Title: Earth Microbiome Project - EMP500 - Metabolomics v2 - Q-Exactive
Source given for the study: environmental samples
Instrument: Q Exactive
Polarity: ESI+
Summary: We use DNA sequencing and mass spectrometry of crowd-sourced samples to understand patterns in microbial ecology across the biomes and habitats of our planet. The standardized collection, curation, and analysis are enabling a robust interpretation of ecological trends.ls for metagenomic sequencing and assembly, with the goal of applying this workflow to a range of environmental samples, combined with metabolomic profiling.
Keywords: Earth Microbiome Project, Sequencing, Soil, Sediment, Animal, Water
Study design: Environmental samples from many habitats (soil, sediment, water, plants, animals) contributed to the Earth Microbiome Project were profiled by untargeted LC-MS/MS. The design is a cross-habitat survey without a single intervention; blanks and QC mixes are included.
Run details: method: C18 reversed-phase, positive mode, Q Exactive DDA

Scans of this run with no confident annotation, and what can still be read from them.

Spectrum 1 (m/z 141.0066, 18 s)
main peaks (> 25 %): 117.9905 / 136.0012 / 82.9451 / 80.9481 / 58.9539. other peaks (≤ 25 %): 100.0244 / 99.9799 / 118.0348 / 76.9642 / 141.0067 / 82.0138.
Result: Probably not a sample metabolite as such: magnesium adduct ion, MgC4H6N2Cl+. Estimated probability 0.69.

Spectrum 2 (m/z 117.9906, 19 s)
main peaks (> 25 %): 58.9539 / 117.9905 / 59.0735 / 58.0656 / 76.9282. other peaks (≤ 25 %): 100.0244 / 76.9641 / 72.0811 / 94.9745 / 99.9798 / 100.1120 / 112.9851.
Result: Probably not a sample metabolite as such: magnesium adduct ion, MgC2H5NOCl+. Estimated probability 0.74.

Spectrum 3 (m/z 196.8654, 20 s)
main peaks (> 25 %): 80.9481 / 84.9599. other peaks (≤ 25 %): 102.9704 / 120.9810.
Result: Reads as inorganic or metal-containing ion. Estimated probability 0.80.

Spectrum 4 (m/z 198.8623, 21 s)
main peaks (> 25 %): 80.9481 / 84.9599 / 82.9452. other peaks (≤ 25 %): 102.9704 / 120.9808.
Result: Reads as inorganic or metal-containing ion. Estimated probability 0.80.

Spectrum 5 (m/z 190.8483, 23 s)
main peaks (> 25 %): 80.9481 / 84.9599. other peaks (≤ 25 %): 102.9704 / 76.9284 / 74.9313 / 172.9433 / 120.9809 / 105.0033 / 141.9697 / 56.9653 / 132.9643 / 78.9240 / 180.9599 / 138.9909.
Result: Reads as inorganic or metal-containing ion. Estimated probability 0.80.

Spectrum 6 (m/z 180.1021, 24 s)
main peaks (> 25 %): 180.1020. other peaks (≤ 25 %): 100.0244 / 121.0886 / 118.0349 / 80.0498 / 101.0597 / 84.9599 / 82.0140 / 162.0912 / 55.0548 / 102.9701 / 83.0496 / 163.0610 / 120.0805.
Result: Ion formula C10H14NO2+; adduct and structure open. This scan alone may not settle the call.

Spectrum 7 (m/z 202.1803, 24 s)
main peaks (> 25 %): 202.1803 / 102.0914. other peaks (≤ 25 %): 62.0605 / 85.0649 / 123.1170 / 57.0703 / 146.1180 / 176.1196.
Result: Likely 4-Hydroxy-1-(2-hydroxyethyl)-2,2,6,6-tetramethylpiperidine, CC1(C)CC(O)CC(C)(C)N1CCO (C11H23NO2, [M+H]+). Class: Piperidines. Estimated probability 0.78.
Ranked candidates for C11H23NO2 [M+H]+: 4-Hydroxy-1-(2-hydroxyethyl)-2,2,6,6-tetramethylpiperidine, CC1(C)CC(O)CC(C)(C)N1CCO (78%) | 1-(2-hydroxyethyl)-2,2,5,6-tetramethylpiperidin-4-ol, CC1C(O)CC(C)(C)N(CCO)C1C (4%) | 1-(2-hydroxyethyl)-2,2,5,5-tetramethylpiperidin-4-ol, CC1(C)CN(CCO)C(C)(C)CC1O (4%) | other (14%)

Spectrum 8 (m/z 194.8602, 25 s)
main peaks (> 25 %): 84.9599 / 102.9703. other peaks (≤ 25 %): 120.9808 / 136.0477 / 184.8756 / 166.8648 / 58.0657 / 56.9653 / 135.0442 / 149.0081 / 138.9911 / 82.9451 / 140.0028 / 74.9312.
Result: Reads as inorganic or metal-containing ion. Estimated probability 0.80.

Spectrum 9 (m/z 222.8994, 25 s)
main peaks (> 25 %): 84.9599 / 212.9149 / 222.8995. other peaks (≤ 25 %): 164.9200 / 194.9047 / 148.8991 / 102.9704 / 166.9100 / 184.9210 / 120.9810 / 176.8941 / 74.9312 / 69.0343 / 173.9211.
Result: Reads as inorganic or metal-containing ion. Estimated probability 0.80.

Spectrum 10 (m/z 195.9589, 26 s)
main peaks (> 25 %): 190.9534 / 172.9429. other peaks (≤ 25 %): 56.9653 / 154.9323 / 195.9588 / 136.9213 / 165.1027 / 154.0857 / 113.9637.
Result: Reads as inorganic or metal-containing ion. Estimated probability 0.80.

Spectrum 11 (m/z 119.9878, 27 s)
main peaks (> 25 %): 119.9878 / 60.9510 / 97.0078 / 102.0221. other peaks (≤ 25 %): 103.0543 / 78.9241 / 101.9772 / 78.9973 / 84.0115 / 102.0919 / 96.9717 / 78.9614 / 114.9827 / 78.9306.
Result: Reads as inorganic or metal-containing ion. Estimated probability 0.80.

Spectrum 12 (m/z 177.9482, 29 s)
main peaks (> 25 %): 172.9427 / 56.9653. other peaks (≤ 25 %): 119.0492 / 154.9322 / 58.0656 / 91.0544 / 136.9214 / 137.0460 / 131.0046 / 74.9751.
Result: Reads as inorganic or metal-containing ion. Estimated probability 0.80.

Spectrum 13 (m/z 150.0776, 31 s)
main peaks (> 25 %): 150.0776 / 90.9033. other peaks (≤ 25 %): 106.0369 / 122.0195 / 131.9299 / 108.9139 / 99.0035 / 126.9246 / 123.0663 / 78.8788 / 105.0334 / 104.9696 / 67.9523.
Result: Tentative composition C6H8N5+. This scan alone may not settle the call.

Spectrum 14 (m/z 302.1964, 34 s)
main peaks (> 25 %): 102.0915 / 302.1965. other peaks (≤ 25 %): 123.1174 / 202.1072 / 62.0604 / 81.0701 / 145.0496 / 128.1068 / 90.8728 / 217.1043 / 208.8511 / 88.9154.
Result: Tentatively CC1(C)CC(OC(=O)CCC(=O)O)CC(C)(C)N1CCO or a related isomer (C15H27NO5, [M+H]+). Estimated probability 0.51.
Ranked candidates for C15H27NO5 [M+H]+: CC1(C)CC(O)CC(C)(C)N1CCOC(=O)CCC(=O)O (30%) | CC1(C)CC(OC(=O)CCC(=O)O)CC(C)(C)N1CCO (30%) | other (40%)

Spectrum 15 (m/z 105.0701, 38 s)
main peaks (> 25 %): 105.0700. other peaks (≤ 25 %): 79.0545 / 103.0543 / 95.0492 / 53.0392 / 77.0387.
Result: Ion formula C8H9+; adduct and structure open.

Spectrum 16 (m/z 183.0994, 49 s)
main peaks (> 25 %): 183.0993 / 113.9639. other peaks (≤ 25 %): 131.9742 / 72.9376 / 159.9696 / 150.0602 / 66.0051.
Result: Reads as inorganic or metal-containing ion. Estimated probability 0.80.

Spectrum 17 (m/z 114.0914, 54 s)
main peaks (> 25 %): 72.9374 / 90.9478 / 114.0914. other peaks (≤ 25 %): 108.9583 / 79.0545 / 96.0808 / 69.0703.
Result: Tentative composition C6H12NO+. Much of the strong signal is not assigned to this ion.

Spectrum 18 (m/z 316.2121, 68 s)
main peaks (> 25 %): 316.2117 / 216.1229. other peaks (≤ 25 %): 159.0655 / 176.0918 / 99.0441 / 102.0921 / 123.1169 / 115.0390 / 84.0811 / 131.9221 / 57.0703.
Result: Tentatively COC(=O)CCC(=O)OCCN1C(C)(C)CC(O)CC1(C)C (C16H29NO5, [M+H]+). Estimated probability 0.65.
Ranked candidates for C16H29NO5 [M+H]+: COC(=O)CCC(=O)OCCN1C(C)(C)CC(O)CC1(C)C (65%) | C=C(CC(=O)OC)OOCCN1C(C)(C)CC(O)CC1(C)C (6%) | COC(=O)CCC(=O)OCCN1C(C)(C)CCC(O)C1(C)C (3%) | other (26%)

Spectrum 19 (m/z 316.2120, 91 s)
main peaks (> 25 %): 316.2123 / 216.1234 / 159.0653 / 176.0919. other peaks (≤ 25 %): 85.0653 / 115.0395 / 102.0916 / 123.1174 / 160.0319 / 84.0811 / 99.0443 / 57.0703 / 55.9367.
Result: Tentatively COC(=O)CCC(=O)OCCN1C(C)(C)CC(O)CC1(C)C (C16H29NO5, [M+H]+). Estimated probability 0.65.
Ranked candidates for C16H29NO5 [M+H]+: COC(=O)CCC(=O)OCCN1C(C)(C)CC(O)CC1(C)C (65%) | C=C(CC(=O)OC)OOCCN1C(C)(C)CC(O)CC1(C)C (6%) | COC(=O)CCC(=O)OCCN1C(C)(C)CCC(O)C1(C)C (3%) | other (26%)

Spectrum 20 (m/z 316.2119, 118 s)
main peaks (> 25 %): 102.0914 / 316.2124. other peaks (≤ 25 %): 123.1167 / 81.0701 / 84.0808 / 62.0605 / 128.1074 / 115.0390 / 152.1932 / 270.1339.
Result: Likely formula C16H29NO5 ([M+H]+, ion C16H30NO5+). Class: Fatty Acyls. Estimated probability 0.90.
Ranked candidates for C16H29NO5 [M+H]+: COC(=O)CCC(=O)OCCN1C(C)(C)CC(O)CC1(C)C (11%) | CC1(C)CC(OC(=O)CCCC(=O)O)CC(C)(C)N1CCO (in silico) (3%) | COC(=O)CCC(=O)OC1CC(C)(C)N(CCO)C(C)(C)C1 (in silico) (3%) | other (83%)

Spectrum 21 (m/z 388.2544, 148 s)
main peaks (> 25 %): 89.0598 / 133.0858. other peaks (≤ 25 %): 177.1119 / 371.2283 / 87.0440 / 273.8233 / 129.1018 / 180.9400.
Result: Likely Octaethylene glycol, OCCOCCOCCOCCOCCOCCOCCOCCO (C16H34O9, [M+NH4]+). Class: Organooxygen compounds. Estimated probability 0.90.
Ranked candidates for C16H34O9 [M+NH4]+: Octaethylene glycol, OCCOCCOCCOCCOCCOCCOCCOCCO (90%) | other (10%)

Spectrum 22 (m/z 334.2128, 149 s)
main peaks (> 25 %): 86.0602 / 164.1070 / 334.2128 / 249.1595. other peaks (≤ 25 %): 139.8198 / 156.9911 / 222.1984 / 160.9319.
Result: Likely formula C18H27N3O3 ([M+H]+, ion C18H28N3O3+). Estimated probability 0.82.

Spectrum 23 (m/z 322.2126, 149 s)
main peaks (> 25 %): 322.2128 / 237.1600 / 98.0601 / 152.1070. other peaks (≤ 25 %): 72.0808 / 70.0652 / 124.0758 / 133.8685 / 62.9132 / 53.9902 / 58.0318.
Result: Likely formula C17H27N3O3 ([M+H]+, ion C17H28N3O3+). Estimated probability 0.72.

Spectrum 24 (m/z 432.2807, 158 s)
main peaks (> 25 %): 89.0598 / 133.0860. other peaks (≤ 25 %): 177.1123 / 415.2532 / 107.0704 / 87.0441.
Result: Likely Nonaethylene glycol, OCCOCCOCCOCCOCCOCCOCCOCCOCCO (C18H38O10, [M+NH4]+). Class: Organooxygen compounds. Estimated probability 0.88.
Ranked candidates for C18H38O10 [M+NH4]+: Nonaethylene glycol, OCCOCCOCCOCCOCCOCCOCCOCCOCCO (88%) | other (12%)

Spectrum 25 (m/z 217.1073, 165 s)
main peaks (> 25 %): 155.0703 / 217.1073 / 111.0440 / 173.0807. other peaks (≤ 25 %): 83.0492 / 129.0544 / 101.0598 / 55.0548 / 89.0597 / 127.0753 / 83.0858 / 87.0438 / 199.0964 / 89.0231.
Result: Tentatively Lactone G (AA-DEG), O=C1CCCCC(=O)OCCOCCO1 (C10H16O5, [M+H]+). Estimated probability 0.62.
Ranked candidates for C10H16O5 [M+H]+: Lactone G (AA-DEG), O=C1CCCCC(=O)OCCOCCO1 (62%) | other (38%)

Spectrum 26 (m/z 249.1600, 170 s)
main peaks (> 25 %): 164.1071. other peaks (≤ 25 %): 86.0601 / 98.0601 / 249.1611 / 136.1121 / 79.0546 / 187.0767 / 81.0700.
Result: Likely formula C14H20N2O2 ([M+H]+, ion C14H21N2O2+). Estimated probability 0.84.

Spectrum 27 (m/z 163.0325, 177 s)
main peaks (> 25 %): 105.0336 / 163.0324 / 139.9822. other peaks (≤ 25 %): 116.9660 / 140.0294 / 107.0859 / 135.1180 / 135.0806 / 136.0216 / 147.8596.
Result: Unassigned.

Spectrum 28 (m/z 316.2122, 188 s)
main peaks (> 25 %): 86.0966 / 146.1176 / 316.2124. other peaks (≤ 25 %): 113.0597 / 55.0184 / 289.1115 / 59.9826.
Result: Likely formula C16H29NO5 ([M+H]+, ion C16H30NO5+). This scan alone may not settle the call. Estimated probability 0.84.
Ranked candidates for C16H29NO5 [M+H]+: CC(C)CC(NC(=O)CCCCCCCCC(=O)O)C(=O)O (in silico) (8%) | CCC(C)C(NC(=O)CCCCCCCCC(=O)O)C(=O)O (in silico) (4%) | other (88%)

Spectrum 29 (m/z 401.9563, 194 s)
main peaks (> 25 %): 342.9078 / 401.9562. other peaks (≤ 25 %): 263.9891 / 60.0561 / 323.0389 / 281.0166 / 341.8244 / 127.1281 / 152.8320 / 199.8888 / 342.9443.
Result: Tentatively N-methyldibromoisophakellin, Cn1c(Br)c(Br)c2c1C(=O)N1CCCC13N=C(N)NC23 (C12H13Br2N5O, [M+H]+). Class: Carboxylic acids and derivatives. Estimated probability 0.53.
Ranked candidates for C12H13Br2N5O [M+H]+: N-methyldibromoisophakellin, Cn1c(Br)c(Br)c2c1C(=O)N1CCCC13N=C(N)NC23 (53%) | other (47%)
